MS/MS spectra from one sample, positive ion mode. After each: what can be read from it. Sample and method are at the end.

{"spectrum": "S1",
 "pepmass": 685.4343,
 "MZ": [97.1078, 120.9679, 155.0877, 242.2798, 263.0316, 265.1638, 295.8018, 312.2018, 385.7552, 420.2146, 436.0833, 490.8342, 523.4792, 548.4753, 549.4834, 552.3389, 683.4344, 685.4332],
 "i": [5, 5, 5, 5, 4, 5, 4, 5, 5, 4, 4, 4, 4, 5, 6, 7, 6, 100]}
The ion is C42H63NaO4P+. This ion alone may not settle the call. RT = 571 s

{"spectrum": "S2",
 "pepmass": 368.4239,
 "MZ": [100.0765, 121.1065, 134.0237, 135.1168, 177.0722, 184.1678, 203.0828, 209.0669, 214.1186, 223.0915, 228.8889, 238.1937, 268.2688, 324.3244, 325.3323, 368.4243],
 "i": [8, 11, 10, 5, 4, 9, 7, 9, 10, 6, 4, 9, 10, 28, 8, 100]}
Best ion formula, uncertain: C25H54N+. This scan alone may not settle the call. RT = 532 s

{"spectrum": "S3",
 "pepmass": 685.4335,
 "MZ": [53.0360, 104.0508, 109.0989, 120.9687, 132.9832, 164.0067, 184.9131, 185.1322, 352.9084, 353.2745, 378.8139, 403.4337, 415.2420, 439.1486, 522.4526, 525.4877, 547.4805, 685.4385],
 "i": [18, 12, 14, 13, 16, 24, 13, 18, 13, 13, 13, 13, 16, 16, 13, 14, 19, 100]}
Best ion formula, uncertain: C42H63NaO4P+. This ion alone may not settle the call. RT = 532 s

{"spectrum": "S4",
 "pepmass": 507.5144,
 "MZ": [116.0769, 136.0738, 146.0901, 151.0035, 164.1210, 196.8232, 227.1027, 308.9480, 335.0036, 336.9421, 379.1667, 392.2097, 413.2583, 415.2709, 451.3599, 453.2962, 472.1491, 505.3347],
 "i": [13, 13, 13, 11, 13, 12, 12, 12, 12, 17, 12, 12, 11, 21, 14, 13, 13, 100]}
No confident match or formula. RT = 302 s

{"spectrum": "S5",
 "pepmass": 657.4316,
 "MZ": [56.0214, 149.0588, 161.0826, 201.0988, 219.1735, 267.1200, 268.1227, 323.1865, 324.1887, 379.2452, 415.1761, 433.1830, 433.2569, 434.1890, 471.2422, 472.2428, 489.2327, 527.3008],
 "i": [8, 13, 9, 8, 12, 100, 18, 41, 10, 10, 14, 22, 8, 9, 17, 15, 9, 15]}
Best ion formula, uncertain: C39H61O8+. This scan alone may not settle the call. RT = 513 s.
Candidates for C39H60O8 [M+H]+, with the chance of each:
- 0.24 CC(C)(C)c1cc(CCC(=O)OCC(CO)(CO)COC(=O)CCc2cc(C(C)(C)C)c(O)c(C(C)(C)C)c2)cc(C(C)(C)C)c1O
- 0.07 CC(C)(C)c1cc(CCC(=O)OCC(C)(COC(=O)CCc2cc(C(C)(C)C)c(O)c(C(C)(C)C)c2)C(O)O)cc(C(C)(C)C)c1O
- 0.03 CC(C)(C)c1cc(CCC(=O)OCOCCCOCOC(=O)CCc2cc(C(C)(C)C)c(O)c(C(C)(C)C)c2)cc(C(C)(C)C)c1O
- 0.66 none of these
Annotated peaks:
- m/z 527.3008 C31H43O7+
- m/z 433.2569 C25H37O6+
- m/z 433.1830 C23H29O8+
- m/z 415.1761 C23H27O7+
- m/z 379.2452 C22H35O5+
- m/z 323.1865 C18H27O5+
- m/z 267.1200 C14H19O5+
- m/z 219.1735 C15H23O+
- m/z 149.0588 C9H9O2+

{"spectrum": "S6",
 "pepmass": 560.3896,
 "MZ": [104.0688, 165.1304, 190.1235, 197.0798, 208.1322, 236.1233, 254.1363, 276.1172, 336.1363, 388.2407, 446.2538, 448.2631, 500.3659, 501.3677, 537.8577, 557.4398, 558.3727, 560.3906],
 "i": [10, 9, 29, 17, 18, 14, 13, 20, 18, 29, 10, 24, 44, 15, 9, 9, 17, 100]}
Ion C31H55NNaO6+, likely [M+Na]+ of C31H55NO6; structure open. This scan alone may not settle the call. RT = 583 s.
Annotated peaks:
- m/z 560.3906 C31H55NNaO6+ (precursor)
- m/z 500.3659 C29H51NNaO4+ (C2H4O2 lost)
- m/z 448.2631 C23H39NNaO6+
- m/z 236.1233 C11H19NNaO3+
- m/z 208.1322 C12H18NO2+
- m/z 197.0798 C10H13O4+
- m/z 190.1235 C12H16NO+

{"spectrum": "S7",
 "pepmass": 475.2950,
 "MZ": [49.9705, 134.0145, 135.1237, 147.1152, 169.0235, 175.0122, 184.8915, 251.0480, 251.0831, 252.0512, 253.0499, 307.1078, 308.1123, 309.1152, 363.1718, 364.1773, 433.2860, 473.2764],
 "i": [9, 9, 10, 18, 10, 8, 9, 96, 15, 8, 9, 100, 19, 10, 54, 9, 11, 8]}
[M+H]+ of C28H43O4P; best candidate, uncertain: bis(2,4-ditert-butylphenyl) hydrogen phosphate, CC(C)(C)c1ccc(OP(=O)(O)Oc2ccc(C(C)(C)C)cc2C(C)(C)C)c(C(C)(C)C)c1. Likely class: Organic phosphoric acids and derivatives. RT = 506 s.
Candidates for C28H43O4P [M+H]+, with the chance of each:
- 0.64 bis(2,4-ditert-butylphenyl) hydrogen phosphate, CC(C)(C)c1ccc(OP(=O)(O)Oc2ccc(C(C)(C)C)cc2C(C)(C)C)c(C(C)(C)C)c1
- 0.36 none of these
Annotated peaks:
- m/z 433.2860 C26H42O3P+ (C2H2O lost)
- m/z 363.1718 C20H28O4P+
- m/z 307.1078 C16H20O4P+
- m/z 147.1152 C11H15+

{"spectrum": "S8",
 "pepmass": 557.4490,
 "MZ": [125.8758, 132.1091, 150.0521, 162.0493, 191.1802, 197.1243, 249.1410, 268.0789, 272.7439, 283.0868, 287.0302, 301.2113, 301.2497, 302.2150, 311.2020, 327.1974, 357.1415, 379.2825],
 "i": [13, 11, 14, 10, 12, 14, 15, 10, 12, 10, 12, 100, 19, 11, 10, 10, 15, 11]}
Best ion formula, uncertain: C31H61N2O6+. This scan alone may not settle the call. RT = 539 s

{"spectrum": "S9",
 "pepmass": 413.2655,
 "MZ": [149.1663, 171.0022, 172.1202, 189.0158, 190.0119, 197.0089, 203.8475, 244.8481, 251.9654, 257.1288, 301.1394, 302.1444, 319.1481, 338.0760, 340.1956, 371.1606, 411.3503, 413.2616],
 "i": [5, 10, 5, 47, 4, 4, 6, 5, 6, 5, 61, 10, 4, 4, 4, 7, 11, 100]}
[M+Na]+ of C24H38O4; a weak lead is Diisooctyl phthalate, CC(C)CCCCCOC(=O)c1ccccc1C(=O)OCCCCCC(C)C or something close to it. Likely class: Benzene and substituted derivatives. RT = 588 s.
Candidates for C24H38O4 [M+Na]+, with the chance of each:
- 0.30 Dioctyl Phthalate, CCCCCCCCOC(=O)c1ccccc1C(=O)OCCCCCCCC
- 0.24 Diisooctyl phthalate, CC(C)CCCCCOC(=O)c1ccccc1C(=O)OCCCCCC(C)C
- 0.04 CCCCCCC(C)OC(=O)c1ccccc1C(=O)OC(C)CCCCCC
- 0.42 none of these
Annotated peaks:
- m/z 413.2616 C24H38NaO4+ (precursor)
- m/z 301.1394 C16H22NaO4+
- m/z 189.0158 C8H6NaO4+

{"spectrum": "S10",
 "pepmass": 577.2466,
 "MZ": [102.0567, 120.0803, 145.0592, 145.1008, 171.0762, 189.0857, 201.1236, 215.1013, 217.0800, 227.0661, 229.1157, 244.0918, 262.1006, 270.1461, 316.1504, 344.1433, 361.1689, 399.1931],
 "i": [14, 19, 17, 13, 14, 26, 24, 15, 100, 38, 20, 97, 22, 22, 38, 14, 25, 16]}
Ion C22H37N6O12+, likely [M+H]+ of C22H36N6O12; structure open. RT = 46 s.
Annotated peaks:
- m/z 399.1931 C15H31N2O10+
- m/z 344.1433 C14H22N3O7+
- m/z 316.1504 C13H22N3O6+
- m/z 244.0918 C9H14N3O5+
- m/z 215.1013 C9H15N2O4+
- m/z 201.1236 C9H17N2O3+
- m/z 189.0857 C7H13N2O4+
- m/z 171.0762 C7H11N2O3+
- m/z 145.1008 C11H13+
- m/z 120.0803 C8H10N+

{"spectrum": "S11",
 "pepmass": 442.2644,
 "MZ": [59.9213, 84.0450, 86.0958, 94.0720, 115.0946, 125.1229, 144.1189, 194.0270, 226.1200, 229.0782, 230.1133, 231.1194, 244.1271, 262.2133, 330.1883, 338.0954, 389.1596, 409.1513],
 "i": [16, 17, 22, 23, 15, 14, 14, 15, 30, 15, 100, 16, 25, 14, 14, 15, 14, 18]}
Small ions: 86.0958 C5H12N+, 84.0450 C4H6NO+. RT = 149 s

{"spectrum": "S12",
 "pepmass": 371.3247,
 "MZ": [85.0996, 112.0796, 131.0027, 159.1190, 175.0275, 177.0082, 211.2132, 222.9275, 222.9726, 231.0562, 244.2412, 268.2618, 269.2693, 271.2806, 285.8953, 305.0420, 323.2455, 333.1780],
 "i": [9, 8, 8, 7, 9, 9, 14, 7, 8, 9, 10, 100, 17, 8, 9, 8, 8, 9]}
Best ion formula, uncertain: C21H43N2O3+. This scan alone may not settle the call. RT = 366 s.
Annotated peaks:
- m/z 268.2618 C17H34NO+
- m/z 85.0996 C6H13+

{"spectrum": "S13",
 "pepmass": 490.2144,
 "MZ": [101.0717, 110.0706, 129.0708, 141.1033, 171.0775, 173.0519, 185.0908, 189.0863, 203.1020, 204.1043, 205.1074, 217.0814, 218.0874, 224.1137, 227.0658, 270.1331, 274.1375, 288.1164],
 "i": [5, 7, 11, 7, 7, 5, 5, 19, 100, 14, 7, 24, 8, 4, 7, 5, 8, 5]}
Best ion formula, uncertain: C19H32N5O10+. RT = 51 s.
Annotated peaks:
- m/z 274.1375 C11H20N3O5+
- m/z 270.1331 C13H20NO5+
- m/z 227.0658 C9H11N2O5+
- m/z 217.0814 C8H13N2O5+
- m/z 203.1020 C8H15N2O4+
- m/z 189.0863 C7H13N2O4+
- m/z 185.0908 C8H13N2O3+
- m/z 110.0706 C5H8N3+
- m/z 101.0717 C4H9N2O+

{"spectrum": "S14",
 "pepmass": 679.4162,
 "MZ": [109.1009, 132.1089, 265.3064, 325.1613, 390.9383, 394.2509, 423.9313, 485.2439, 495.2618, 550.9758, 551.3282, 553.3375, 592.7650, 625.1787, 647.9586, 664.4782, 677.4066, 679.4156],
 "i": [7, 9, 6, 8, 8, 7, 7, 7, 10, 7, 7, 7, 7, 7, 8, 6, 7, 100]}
Best ion formula, uncertain: C39H60NaO8+. This ion alone may not settle the call. RT = 512 s

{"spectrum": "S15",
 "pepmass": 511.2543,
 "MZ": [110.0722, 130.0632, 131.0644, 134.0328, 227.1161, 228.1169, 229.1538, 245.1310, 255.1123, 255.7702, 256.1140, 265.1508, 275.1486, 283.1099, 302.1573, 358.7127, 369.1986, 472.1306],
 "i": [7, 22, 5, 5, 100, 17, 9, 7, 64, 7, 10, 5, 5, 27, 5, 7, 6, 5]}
Ion C27H35N4O6+, likely [M+H]+ of C27H34N4O6; structure open. This scan alone may not settle the call. RT = 281 s.
Annotated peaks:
- m/z 369.1986 C18H29N2O6+
- m/z 265.1508 C9H21N4O5+
- m/z 255.1123 C15H15N2O2+
- m/z 245.1310 C19H17+
- m/z 229.1538 C11H21N2O3+
- m/z 227.1161 C14H15N2O+

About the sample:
Species named by the depositors: Homo sapiens
Instrument: maXis
Study design: Clinical bacterial isolates from cystic fibrosis patients were grown on Todd Hewitt agar and profiled by LC-MS. Runs include isolates of several species plus blanks and mixed controls.
Preparation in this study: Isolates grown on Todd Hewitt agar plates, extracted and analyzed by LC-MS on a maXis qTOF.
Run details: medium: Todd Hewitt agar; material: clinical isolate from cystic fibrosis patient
Title: CF Strains Todd Hewitt Agar
